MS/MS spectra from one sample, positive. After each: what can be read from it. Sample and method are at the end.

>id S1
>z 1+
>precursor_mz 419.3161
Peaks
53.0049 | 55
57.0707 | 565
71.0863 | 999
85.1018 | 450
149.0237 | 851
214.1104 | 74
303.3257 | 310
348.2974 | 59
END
Fragments with one fitting formula: 85.1018 C6H13+, 71.0863 C5H11+. Observed at 14.4 min.

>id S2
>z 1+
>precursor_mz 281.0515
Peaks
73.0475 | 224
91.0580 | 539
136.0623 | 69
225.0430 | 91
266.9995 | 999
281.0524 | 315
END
Reads as siloxane background ion. Estimated probability 0.95. Observed at 14.4 min.

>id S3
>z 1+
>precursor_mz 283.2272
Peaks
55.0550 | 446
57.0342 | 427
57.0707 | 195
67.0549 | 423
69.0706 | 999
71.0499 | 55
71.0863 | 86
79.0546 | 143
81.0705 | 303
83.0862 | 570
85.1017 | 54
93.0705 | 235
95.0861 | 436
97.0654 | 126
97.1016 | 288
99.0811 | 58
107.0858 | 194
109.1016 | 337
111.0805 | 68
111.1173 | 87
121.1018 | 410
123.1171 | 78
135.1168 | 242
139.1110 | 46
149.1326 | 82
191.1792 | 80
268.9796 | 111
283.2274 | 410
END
Likely formula C17H32O4 ([M+H-H2O]+, ion C17H31O3+). Estimated probability 0.81. Observed at 14.1 min.
Annotated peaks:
  283.2274 precursor
  191.1792 C14H23+ (C3H8O3 lost)
  149.1326 C11H17+
  135.1168 C10H15+
  123.1171 C9H15+
  121.1018 C9H13+
  111.1173 C8H15+
  111.0805 C7H11O+
  109.1016 C8H13+
  107.0858 C8H11+
  99.0811 C6H11O+
  97.1016 C7H13+
  97.0654 C6H9O+
  95.0861 C7H11+
  93.0705 C7H9+
  85.1017 C6H13+
  83.0862 C6H11+
  81.0705 C6H9+
  79.0546 C6H7+
  71.0863 C5H11+
  71.0499 C4H7O+
  69.0706 C5H9+
  67.0549 C5H7+
  57.0707 C4H9+
  57.0342 C3H5O+
  55.0550 C4H7+

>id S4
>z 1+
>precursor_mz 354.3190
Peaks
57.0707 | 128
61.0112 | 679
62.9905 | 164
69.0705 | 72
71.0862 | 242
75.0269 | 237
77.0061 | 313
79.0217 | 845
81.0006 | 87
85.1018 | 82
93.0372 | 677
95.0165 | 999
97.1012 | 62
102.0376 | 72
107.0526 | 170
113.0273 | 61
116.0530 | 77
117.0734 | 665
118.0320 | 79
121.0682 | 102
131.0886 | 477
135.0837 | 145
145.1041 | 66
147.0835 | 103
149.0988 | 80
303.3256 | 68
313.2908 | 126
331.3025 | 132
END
Fragments with one fitting formula: 97.1012 C7H13+, 85.1018 C6H13+, 71.0862 C5H11+, 69.0705 C5H9+. Observed at 13.7 min.

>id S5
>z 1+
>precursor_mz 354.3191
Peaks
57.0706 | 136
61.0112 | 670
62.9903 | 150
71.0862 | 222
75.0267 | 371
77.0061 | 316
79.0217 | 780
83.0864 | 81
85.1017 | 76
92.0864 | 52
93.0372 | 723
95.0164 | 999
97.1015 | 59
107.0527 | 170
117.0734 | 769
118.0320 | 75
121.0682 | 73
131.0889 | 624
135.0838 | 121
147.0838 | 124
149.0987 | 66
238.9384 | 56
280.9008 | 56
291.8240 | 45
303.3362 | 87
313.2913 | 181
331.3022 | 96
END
Fragments with one fitting formula: 97.1015 C7H13+, 85.1017 C6H13+, 71.0862 C5H11+. Observed at 13.6 min.

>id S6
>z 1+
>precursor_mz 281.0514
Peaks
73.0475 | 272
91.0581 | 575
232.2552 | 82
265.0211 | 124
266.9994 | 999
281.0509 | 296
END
Reads as siloxane background ion. Estimated probability 0.95. Observed at 13.8 min.

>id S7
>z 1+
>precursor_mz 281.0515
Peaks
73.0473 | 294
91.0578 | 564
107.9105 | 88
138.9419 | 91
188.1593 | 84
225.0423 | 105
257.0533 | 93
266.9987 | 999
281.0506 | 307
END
Reads as siloxane background ion. Estimated probability 0.95. Observed at 14.0 min.

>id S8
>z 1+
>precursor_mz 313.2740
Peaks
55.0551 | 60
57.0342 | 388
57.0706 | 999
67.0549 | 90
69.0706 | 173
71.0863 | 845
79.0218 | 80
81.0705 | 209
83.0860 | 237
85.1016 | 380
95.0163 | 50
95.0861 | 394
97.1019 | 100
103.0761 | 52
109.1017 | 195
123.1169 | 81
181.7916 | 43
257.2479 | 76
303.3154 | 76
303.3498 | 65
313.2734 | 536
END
Likely the lipid MG 16:0 (C19H38O4, [M+H-H2O]+). Estimated probability 0.84. Observed at 13.5 min.
Annotated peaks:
  313.2734 precursor
  257.2479 C16H33O2+ (C3H4O lost)
  123.1169 C9H15+
  109.1017 C8H13+
  103.0761 C5H11O2+
  97.1019 C7H13+
  95.0861 C7H11+
  85.1016 C6H13+
  83.0860 C6H11+
  81.0705 C6H9+
  71.0863 C5H11+
  69.0706 C5H9+
  67.0549 C5H7+
  57.0706 C4H9+
  57.0342 C3H5O+
  55.0551 C4H7+

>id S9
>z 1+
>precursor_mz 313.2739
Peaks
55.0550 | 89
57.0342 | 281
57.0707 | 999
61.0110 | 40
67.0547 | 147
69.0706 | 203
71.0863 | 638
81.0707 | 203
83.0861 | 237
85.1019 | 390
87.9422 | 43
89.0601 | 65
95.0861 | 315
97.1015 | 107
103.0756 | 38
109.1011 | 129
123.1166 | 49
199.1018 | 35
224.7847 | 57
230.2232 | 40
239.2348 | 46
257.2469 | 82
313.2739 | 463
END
Likely the lipid MG 16:0 (C19H38O4, [M+H-H2O]+). Estimated probability 0.84. Observed at 13.6 min.
Annotated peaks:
  313.2739 precursor
  123.1166 C9H15+
  109.1011 C8H13+
  97.1015 C7H13+
  95.0861 C7H11+
  85.1019 C6H13+
  83.0861 C6H11+
  81.0707 C6H9+
  71.0863 C5H11+
  69.0706 C5H9+
  67.0547 C5H7+
  57.0707 C4H9+
  57.0342 C3H5O+
  55.0550 C4H7+

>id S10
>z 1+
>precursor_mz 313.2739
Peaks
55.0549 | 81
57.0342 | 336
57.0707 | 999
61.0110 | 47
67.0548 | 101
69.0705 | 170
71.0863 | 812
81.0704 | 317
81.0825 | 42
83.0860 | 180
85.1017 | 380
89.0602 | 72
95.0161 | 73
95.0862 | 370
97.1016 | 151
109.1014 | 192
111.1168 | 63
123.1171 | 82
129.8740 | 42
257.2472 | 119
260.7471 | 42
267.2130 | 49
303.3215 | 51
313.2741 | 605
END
Likely the lipid MG 16:0 (C19H38O4, [M+H-H2O]+). Estimated probability 0.84. Observed at 13.7 min.
Annotated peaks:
  313.2741 precursor
  123.1171 C9H15+
  111.1168 C8H15+
  109.1014 C8H13+
  97.1016 C7H13+
  95.0862 C7H11+
  85.1017 C6H13+
  83.0860 C6H11+
  81.0704 C6H9+
  71.0863 C5H11+
  69.0705 C5H9+
  67.0548 C5H7+
  57.0707 C4H9+
  57.0342 C3H5O+
  55.0549 C4H7+

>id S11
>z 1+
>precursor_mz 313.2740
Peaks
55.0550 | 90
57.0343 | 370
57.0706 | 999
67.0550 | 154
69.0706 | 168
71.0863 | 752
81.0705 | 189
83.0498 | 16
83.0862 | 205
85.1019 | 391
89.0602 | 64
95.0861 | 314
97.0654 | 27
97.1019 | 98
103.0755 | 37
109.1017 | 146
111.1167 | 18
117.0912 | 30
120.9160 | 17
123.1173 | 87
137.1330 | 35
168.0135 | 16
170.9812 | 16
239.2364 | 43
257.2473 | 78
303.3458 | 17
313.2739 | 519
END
Likely the lipid MG 16:0 (C19H38O4, [M+H-H2O]+). Estimated probability 0.84. Observed at 14.0 min.
Annotated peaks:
  313.2739 precursor
  123.1173 C9H15+
  109.1017 C8H13+
  97.1019 C7H13+
  95.0861 C7H11+
  85.1019 C6H13+
  83.0862 C6H11+
  81.0705 C6H9+
  71.0863 C5H11+
  69.0706 C5H9+
  67.0550 C5H7+
  57.0706 C4H9+
  57.0343 C3H5O+
  55.0550 C4H7+

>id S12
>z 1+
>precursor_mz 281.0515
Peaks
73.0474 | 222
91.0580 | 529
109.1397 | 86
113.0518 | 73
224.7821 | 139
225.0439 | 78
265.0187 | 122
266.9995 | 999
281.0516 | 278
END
Reads as siloxane background ion. Estimated probability 0.95. Observed at 14.2 min.

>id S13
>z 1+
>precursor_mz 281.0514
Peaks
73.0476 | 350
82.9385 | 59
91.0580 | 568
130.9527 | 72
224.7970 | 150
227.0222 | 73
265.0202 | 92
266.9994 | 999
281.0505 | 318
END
Reads as siloxane background ion. Estimated probability 0.95. Observed at 14.6 min.

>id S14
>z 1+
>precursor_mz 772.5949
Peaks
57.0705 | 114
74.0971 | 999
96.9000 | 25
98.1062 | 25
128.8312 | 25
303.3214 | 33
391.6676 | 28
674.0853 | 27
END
Fragments with one fitting formula: 74.0971 C4H12N+, 57.0705 C4H9+. Observed at 14.3 min.

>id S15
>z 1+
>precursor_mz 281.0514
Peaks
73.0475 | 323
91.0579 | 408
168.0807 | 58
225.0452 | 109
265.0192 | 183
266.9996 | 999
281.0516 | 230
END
Reads as siloxane background ion. Estimated probability 0.95. Observed at 13.9 min.

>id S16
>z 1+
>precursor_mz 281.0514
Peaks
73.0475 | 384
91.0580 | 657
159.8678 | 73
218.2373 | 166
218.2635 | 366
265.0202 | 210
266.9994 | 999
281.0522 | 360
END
Reads as siloxane background ion. Estimated probability 0.95. Observed at 13.6 min.

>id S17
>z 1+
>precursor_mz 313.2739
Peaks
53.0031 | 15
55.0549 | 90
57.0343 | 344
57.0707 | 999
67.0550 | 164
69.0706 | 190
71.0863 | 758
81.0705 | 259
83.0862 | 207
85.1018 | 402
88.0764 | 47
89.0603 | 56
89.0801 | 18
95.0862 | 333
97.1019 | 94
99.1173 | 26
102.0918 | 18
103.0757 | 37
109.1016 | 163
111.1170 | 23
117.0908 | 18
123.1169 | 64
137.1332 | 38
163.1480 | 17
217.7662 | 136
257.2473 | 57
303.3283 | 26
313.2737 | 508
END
Likely the lipid MG 16:0 (C19H38O4, [M+H-H2O]+). Estimated probability 0.84. Observed at 13.9 min.
Annotated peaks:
  313.2737 precursor
  123.1169 C9H15+
  109.1016 C8H13+
  97.1019 C7H13+
  95.0862 C7H11+
  85.1018 C6H13+
  83.0862 C6H11+
  81.0705 C6H9+
  71.0863 C5H11+
  69.0706 C5H9+
  67.0550 C5H7+
  57.0707 C4H9+
  57.0343 C3H5O+
  55.0549 C4H7+

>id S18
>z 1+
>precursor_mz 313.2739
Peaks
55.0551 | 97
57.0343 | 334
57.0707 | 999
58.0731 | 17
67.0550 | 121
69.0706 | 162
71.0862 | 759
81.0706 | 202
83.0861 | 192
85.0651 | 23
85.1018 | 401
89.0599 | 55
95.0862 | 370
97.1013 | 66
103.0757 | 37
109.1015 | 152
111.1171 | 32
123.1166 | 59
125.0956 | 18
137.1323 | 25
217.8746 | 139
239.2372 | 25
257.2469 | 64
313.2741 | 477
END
Likely the lipid MG 16:0 (C19H38O4, [M+H-H2O]+). Estimated probability 0.84. Observed at 13.8 min.
Annotated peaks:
  313.2741 precursor
  123.1166 C9H15+
  109.1015 C8H13+
  97.1013 C7H13+
  95.0862 C7H11+
  85.1018 C6H13+
  83.0861 C6H11+
  81.0706 C6H9+
  71.0862 C5H11+
  69.0706 C5H9+
  67.0550 C5H7+
  57.0707 C4H9+
  57.0343 C3H5O+
  55.0551 C4H7+

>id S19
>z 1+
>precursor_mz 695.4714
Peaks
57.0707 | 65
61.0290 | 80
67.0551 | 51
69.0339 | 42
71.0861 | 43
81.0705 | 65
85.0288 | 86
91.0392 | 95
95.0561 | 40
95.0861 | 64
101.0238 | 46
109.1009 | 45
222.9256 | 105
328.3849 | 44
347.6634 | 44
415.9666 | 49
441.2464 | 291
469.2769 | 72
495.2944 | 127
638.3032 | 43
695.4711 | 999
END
Fragments with one fitting formula: 101.0238 C4H5O3+, 95.0861 C7H11+, 91.0392 C3H7O3+, 85.0288 C4H5O2+, 81.0705 C6H9+, 71.0861 C5H11+, 69.0339 C4H5O+, 61.0290 C2H5O2+. Observed at 14.2 min.

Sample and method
Source: Synechococcus elongatus
Instrument: Q Exactive HF
Genotype: cutA knockout
Extract: 80% methanol
Treatment: CutA protein flow injection
Dataset: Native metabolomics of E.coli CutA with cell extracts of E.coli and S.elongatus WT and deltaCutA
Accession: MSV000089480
